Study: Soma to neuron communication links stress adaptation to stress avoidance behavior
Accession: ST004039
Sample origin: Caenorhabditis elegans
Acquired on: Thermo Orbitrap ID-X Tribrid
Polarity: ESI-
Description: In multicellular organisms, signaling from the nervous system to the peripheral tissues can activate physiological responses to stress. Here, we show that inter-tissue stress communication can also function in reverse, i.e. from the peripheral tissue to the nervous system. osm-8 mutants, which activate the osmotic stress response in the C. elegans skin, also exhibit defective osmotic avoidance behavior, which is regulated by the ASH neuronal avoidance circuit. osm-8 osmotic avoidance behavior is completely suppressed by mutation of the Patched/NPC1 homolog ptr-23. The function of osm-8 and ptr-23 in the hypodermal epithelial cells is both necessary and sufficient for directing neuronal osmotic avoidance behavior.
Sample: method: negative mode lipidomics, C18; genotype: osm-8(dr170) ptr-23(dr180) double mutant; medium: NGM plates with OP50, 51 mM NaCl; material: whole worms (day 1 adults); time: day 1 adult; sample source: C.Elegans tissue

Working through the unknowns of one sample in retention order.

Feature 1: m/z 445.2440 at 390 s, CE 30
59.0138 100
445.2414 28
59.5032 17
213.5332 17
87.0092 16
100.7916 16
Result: Ion formula probably C22H37O9-. The spectrum may be mixed.
Assigned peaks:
- 445.2414 precursor
- 87.0092 C3H3O3-
- 59.0138 C2H3O2-

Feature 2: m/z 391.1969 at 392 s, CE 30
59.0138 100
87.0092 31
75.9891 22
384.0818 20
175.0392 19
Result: Ion formula probably C18H31O9-. The spectrum may be mixed.
Assigned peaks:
- 175.0392 C10H7O3-
- 87.0092 C3H3O3-
- 59.0138 C2H3O2-

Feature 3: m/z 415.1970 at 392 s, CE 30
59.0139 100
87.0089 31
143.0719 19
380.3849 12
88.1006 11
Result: Ion formula probably C20H31O9-. The spectrum may be mixed.
Assigned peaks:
- 143.0719 C7H11O3-
- 87.0089 C3H3O3-
- 59.0139 C2H3O2-

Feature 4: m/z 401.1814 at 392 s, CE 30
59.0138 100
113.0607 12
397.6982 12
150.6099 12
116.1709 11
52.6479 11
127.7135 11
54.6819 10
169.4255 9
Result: Ion formula probably C19H29O9-. The spectrum may be mixed.
Assigned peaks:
- 113.0607 C6H9O2-
- 59.0138 C2H3O2-

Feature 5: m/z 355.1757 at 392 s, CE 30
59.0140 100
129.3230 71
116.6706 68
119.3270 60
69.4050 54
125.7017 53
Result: Ion formula probably C18H27O7-. This scan alone may not settle the call. Much of the strong signal is not assigned to this ion. The spectrum may be mixed.

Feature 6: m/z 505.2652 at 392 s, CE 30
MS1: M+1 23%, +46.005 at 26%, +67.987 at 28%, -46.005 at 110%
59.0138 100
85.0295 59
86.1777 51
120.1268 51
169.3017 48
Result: Ion formula probably C24H41O11-.
Assigned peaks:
- 85.0295 C4H5O2-
- 59.0138 C2H3O2-

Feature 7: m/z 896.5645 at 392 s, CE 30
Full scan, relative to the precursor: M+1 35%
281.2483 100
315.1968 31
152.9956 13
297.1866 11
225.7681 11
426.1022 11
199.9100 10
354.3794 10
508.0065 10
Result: Ion formula probably C46H84NNaO12P-. This ion alone may not settle the call.
Assigned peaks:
- 315.1968 C20H27O3-
- 297.1866 C20H25O2-
- 281.2483 C18H33O2-

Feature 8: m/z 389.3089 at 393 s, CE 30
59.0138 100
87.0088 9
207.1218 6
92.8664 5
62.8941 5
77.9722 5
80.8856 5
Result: Formula candidates: C22H45O3S- (64% of fragment height). The spectrum may be mixed.

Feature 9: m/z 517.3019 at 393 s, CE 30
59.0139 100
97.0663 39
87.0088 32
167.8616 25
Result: Ion formula probably C26H45O10-. This ion alone may not settle the call. The spectrum may be mixed.
Assigned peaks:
- 97.0663 C6H9O-
- 87.0088 C3H3O3-
- 59.0139 C2H3O2-

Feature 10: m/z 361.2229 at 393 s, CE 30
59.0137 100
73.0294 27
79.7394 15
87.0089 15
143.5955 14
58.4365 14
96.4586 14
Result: Ion formula C18H33O7-; adduct and structure open. The spectrum may be mixed.
Assigned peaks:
- 87.0089 C3H3O3-
- 73.0294 C3H5O2-
- 59.0137 C2H3O2-

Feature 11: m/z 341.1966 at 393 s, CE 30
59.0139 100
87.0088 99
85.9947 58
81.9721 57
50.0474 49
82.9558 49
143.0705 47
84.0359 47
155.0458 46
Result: Ion formula C18H29O6-; adduct and structure open. This scan alone may not settle the call. The spectrum may be mixed.

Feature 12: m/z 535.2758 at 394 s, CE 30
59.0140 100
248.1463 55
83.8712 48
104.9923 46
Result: Ion formula probably C25H43O12-. This ion alone may not settle the call. The spectrum may be mixed.

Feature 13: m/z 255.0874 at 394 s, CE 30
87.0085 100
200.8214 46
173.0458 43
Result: Ion formula probably C12H15O6-. The spectrum may be mixed.
Assigned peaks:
- 173.0458 C7H9O5-
- 87.0085 C3H3O3-

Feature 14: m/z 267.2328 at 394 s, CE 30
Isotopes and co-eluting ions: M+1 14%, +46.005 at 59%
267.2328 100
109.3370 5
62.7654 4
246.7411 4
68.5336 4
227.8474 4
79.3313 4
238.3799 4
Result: Ion formula C17H31O2-; adduct and structure open. This scan alone may not settle the call.

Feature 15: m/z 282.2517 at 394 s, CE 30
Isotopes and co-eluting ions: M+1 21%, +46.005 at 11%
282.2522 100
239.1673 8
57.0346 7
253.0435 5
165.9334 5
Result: Ion formula C18H33O2-; adduct and structure open. What was isolated is the M+1 isotope of that ion.
